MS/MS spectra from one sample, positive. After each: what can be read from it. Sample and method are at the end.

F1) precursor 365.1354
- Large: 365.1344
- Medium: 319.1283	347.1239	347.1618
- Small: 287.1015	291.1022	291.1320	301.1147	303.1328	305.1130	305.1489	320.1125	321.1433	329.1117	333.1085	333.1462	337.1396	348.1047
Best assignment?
Tentative composition C20H22NaO5+. A better scan would help confirm this. Observed at 2.6 min.
Annotated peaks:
m/z 365.1344 precursor
m/z 347.1239 C20H20NaO4+ (loss of H2O)
m/z 337.1396 C19H22NaO4+ (loss of CO)
m/z 333.1085 C19H18NaO4+ (loss of CH4O)
m/z 319.1283 C19H20NaO3+ (loss of CH2O2)
m/z 305.1130 C18H18NaO3+ (loss of C2H4O2)

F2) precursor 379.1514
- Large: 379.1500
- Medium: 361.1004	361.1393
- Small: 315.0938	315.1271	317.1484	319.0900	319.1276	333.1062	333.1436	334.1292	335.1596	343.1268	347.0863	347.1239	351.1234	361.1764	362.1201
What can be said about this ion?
Tentative composition C21H24NaO5+. A better scan would help confirm this. Observed at 2.3 min.

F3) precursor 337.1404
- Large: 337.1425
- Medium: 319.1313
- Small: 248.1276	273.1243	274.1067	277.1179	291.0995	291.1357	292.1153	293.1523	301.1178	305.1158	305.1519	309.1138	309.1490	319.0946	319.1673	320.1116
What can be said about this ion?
Neutral losses: 2 H2O to 301.1178, C2H4O2 to 277.1179. Observed at 2.5 min.

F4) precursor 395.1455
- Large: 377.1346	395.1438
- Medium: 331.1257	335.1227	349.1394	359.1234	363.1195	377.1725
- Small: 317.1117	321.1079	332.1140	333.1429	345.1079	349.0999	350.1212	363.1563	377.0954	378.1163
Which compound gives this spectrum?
Tentative composition C21H24NaO6+. A better scan would help confirm this. Observed at 2.5 min.
Annotated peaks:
m/z 395.1438 precursor
m/z 377.1346 C21H22NaO5+ (loss of H2O)
m/z 363.1195 C20H20NaO5+ (loss of CH4O)
m/z 349.1394 C20H22NaO4+ (loss of CH2O2)
m/z 335.1227 C19H20NaO4+ (loss of C2H4O2)
m/z 321.1079 C18H18NaO4+ (loss of C3H6O2)

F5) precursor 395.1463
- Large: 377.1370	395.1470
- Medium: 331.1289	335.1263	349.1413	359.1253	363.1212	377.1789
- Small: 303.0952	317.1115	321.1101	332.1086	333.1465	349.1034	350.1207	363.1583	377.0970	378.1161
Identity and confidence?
Ranked ion formulas (unconfirmed): C22H20N4NaO2+ 0.16. Neutral losses: 2 H2O to 359.1253, CH2O2 to 349.1413, C2H6O to 349.1034, CH2O2 + H2O to 331.1289. Observed at 2.3 min.

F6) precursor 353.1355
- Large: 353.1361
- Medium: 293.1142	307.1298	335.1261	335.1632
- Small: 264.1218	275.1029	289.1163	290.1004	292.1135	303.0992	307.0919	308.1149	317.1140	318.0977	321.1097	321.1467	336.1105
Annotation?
Neutral losses: CH4O to 321.1097, 2 H2O to 317.1140, CH2O2 to 307.1298, C2H4O2 to 293.1142. Observed at 2.6 min.

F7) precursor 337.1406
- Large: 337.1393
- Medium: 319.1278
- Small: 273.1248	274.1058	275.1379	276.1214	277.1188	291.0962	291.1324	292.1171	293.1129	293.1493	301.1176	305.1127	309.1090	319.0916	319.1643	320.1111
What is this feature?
Tentative composition C16H21N2O6+. Observed at 2.3 min.
Annotated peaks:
m/z 337.1393 precursor
m/z 320.1111 C16H18NO6+ (loss of NH3)
m/z 319.1278 C16H19N2O5+ (loss of H2O)
m/z 305.1127 C15H17N2O5+ (loss of CH4O)
m/z 301.1176 C16H17N2O4+ (loss of 2 H2O)
m/z 293.1493 C15H21N2O4+ (loss of CO2)
m/z 293.1129 C14H17N2O5+ (loss of C2H4O)
m/z 292.1171 C15H18NO5+ (loss of CH3NO)
m/z 291.1324 C15H19N2O4+ (loss of CH2O2)
m/z 291.0962 C14H15N2O5+ (loss of C2H6O)
m/z 276.1214 C15H18NO4+ (loss of CH3NO2)
m/z 275.1379 C15H19N2O3+ (loss of CH2O3)
m/z 274.1058 C15H16NO4+ (loss of CH5NO2)

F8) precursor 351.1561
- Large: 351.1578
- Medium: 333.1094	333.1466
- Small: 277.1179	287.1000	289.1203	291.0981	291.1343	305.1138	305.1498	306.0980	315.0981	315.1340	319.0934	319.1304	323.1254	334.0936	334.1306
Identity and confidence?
Neutral losses: C2H7N to 306.0980, CH2O2 to 305.1498, C2H6O to 305.1138, C2H4O2 to 291.1343. Observed at 2.3 min.

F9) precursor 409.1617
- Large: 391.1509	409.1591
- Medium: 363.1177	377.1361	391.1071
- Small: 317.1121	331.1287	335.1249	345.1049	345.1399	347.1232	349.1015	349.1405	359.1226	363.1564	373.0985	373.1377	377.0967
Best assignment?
Neutral losses: H2O to 391.1509, CH2O2 to 363.1564, C2H4O2 to 349.1405. Observed at 2.5 min.

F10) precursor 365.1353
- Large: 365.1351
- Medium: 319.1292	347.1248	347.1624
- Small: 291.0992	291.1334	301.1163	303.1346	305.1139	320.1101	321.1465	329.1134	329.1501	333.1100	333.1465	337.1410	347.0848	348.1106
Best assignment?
Tentative composition C20H22NaO5+. A better scan would help confirm this. Observed at 2.5 min.
Annotated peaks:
m/z 365.1351 precursor
m/z 347.1248 C20H20NaO4+ (loss of H2O)
m/z 337.1410 C19H22NaO4+ (loss of CO)
m/z 319.1292 C19H20NaO3+ (loss of CH2O2)
m/z 305.1139 C18H18NaO3+ (loss of C2H4O2)
m/z 303.1346 C19H20NaO2+ (loss of CH2O3)
m/z 291.1334 C18H20NaO2+ (loss of C2H2O3)
m/z 291.0992 C19H15O3+ (loss of CH7NaO2)

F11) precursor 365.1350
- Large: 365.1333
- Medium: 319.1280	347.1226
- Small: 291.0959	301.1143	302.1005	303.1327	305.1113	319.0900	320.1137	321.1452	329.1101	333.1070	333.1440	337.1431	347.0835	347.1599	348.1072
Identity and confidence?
Tentative composition C20H22NaO5+. A better scan would help confirm this. Observed at 2.3 min.
Annotated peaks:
m/z 365.1333 precursor
m/z 347.1226 C20H20NaO4+ (loss of H2O)
m/z 333.1070 C19H18NaO4+ (loss of CH4O)
m/z 321.1452 C19H22NaO3+ (loss of CO2)
m/z 319.1280 C19H20NaO3+ (loss of CH2O2)

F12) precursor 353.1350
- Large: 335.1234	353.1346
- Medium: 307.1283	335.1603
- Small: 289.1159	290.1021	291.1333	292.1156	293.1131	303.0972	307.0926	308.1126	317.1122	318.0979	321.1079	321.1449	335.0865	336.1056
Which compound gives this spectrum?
Ranked ion formulas (unconfirmed): C16H21N2O7+ 0.36. Neutral losses: H2O to 335.1234, CH4O to 321.1079, 2 H2O to 317.1122, CH2O2 to 307.1283. Observed at 2.3 min.

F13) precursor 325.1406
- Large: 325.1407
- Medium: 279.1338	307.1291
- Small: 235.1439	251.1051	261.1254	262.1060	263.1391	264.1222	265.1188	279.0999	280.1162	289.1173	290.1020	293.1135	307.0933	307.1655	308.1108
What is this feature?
Ranked ion formulas (unconfirmed): C18H22NaO4+ 0.09. Neutral losses: H2O to 307.1291, CH4O to 293.1135, CH2O2 to 279.1338, C2H4O2 to 265.1188. Observed at 2.3 min.

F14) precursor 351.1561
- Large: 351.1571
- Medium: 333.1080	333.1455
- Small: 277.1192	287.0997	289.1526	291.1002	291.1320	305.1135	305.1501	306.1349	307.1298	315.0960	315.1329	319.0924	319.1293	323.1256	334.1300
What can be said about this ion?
Neutral losses: H2O to 333.1455, CH4O to 319.1293, CH2O2 to 305.1501, C2H6O to 305.1135. Observed at 2.5 min.

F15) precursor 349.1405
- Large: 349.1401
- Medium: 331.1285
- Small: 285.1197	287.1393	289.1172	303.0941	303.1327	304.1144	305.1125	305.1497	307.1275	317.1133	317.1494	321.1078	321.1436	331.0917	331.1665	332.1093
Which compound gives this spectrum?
Neutral losses: H2O to 331.1285, C2H4 to 321.1078, CH4O to 317.1133, CO2 to 305.1497. Observed at 2.3 min.

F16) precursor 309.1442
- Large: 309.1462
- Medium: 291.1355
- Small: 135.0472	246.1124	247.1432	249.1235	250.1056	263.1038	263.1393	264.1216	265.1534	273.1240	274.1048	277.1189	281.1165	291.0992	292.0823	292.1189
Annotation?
Neutral losses: CO2 to 265.1534, CH3NO to 264.1216, CH2O2 to 263.1393, C2H4O2 to 249.1235. Observed at 2.4 min.

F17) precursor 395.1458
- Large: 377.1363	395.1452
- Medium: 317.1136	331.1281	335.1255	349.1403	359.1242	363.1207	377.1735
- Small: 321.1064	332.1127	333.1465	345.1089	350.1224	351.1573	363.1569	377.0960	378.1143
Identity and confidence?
Tentative composition C21H24NaO6+. A better scan would help confirm this. Observed at 2.6 min.

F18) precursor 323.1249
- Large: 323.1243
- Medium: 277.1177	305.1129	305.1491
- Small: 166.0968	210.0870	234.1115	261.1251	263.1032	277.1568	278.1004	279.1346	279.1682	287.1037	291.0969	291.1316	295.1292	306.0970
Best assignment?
Tentative composition C15H19N2O6+. Observed at 2.4 min.
Annotated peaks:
m/z 323.1243 precursor
m/z 306.0970 C15H16NO6+ (loss of NH3)
m/z 305.1129 C15H17N2O5+ (loss of H2O)
m/z 291.0969 C14H15N2O5+ (loss of CH4O)
m/z 278.1004 C14H16NO5+ (loss of CH3NO)
m/z 277.1177 C14H17N2O4+ (loss of CH2O2)
m/z 234.1115 C13H16NO3+ (loss of C2H3NO3)
m/z 210.0870 C11H14O4+•

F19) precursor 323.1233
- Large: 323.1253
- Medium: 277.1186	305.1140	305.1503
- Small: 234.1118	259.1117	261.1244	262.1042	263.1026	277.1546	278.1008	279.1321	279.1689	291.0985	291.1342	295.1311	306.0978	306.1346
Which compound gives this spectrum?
Neutral losses: CO2 to 279.1321, CH3NO to 278.1008, C2H4O2 to 263.1026. Observed at 2.4 min.

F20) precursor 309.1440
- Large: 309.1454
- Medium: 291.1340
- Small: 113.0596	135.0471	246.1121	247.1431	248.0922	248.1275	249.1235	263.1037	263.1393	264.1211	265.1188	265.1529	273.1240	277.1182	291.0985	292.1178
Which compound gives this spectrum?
Neutral losses: NH3 to 292.1178, H2O to 291.1340, CH4O to 277.1182, CH3NO to 264.1211. Fragments with one fitting formula: 113.0596 C6H9O2+. Observed at 2.3 min.

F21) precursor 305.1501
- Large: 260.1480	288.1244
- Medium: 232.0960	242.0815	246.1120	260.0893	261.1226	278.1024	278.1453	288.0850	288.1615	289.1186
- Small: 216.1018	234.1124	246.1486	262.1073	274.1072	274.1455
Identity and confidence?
No confident match or formula. Observed at 2.4 min.

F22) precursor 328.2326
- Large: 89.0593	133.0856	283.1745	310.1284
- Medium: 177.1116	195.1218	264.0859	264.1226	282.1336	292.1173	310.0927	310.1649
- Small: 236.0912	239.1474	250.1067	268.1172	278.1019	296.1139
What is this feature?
Likely formula C14H30O7 ([M+NH4]+, ion C14H34NO7+). Observed at 2.6 min.
Annotated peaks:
m/z 283.1745 C12H27O7+ (loss of C2H7N)
m/z 239.1474 C10H23O6+ (loss of C4H11NO)
m/z 195.1218 C8H19O5+ (loss of C6H15NO2)
m/z 177.1116 C8H17O4+ (loss of C6H17NO3)
m/z 133.0856 C6H13O3+ (loss of C8H21NO4)
m/z 89.0593 C4H9O2+
Chance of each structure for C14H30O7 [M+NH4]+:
CCOCCOCCOCCOCCOCCOCCO, p=10%
CCC(O)COCCOCCOCCOCCOCCO, p=4%
not listed, p=86%

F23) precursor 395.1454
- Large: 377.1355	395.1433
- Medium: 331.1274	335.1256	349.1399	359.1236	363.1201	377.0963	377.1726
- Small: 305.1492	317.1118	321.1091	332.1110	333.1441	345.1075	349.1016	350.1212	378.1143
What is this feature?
Ranked ion formulas (unconfirmed): C21H24NaO6+ 0.20. Neutral losses: 2 H2O to 359.1236, CH2O2 to 349.1399. Observed at 2.4 min.

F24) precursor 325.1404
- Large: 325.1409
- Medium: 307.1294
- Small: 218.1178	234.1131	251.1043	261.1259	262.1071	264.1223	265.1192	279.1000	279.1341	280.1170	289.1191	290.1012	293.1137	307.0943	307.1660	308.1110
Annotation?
Neutral losses: H2O to 307.1294, CH4O to 293.1137, CH2O2 to 279.1341, C2H4O2 to 265.1192. Observed at 2.5 min.

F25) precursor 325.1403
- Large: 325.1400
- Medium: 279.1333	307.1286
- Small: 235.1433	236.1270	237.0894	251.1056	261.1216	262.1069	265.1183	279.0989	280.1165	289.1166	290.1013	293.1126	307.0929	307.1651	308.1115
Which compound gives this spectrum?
Likely formula C15H20N2O6 ([M+H]+, ion C15H21N2O6+). Observed at 2.3 min.
Annotated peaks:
m/z 325.1400 precursor
m/z 308.1115 C15H18NO6+ (loss of NH3)
m/z 307.1286 C15H19N2O5+ (loss of H2O)
m/z 293.1126 C14H17N2O5+ (loss of CH4O)
m/z 290.1013 C15H16NO5+ (loss of H2O + NH3)
m/z 289.1166 C15H17N2O4+ (loss of 2 H2O)
m/z 280.1165 C14H18NO5+ (loss of CH3NO)
m/z 279.1333 C14H19N2O4+ (loss of CH2O2)
m/z 265.1183 C13H17N2O4+ (loss of C2H4O2)
m/z 262.1069 C14H16NO4+ (loss of CH5NO2)
m/z 261.1216 C14H17N2O3+ (loss of CH2O2 + H2O)
m/z 236.1270 C13H18NO3+ (loss of C2H3NO3)
m/z 235.1433 C13H19N2O2+ (loss of C2H2O4)

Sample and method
Source given for the study: environmental samples
Acquired on: Q Exactive
Setting: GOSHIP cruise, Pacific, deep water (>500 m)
Material: deep seawater dissolved organic matter
Dataset: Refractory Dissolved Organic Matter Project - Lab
Keywords: dissolved organic matter
MassIVE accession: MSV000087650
